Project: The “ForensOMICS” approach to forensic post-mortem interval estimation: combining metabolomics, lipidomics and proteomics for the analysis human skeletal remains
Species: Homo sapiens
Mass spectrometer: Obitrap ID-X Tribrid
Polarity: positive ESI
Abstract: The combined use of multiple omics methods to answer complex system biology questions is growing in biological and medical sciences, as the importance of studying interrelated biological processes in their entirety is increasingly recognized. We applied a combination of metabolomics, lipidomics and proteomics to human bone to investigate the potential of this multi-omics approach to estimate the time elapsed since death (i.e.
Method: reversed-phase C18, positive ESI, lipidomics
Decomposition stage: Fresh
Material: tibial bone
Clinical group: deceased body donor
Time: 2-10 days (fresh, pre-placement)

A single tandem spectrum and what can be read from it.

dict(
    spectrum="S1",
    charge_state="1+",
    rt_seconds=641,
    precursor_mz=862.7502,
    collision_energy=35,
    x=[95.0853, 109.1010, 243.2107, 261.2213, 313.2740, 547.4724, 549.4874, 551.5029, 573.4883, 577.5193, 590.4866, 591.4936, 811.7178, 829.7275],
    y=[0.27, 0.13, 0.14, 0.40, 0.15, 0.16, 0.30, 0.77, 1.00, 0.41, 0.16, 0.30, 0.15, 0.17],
    assignment=["C7H11+", "C8H13+", "C18H27+", "C18H29O+", "C19H37O3+", "C35H63O4+", "C35H65O4+", "C35H67O4+", "C37H65O4+", "C37H69O4+", "", "", "", ""]
)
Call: Best ion formula, uncertain: C53H100NO7+.
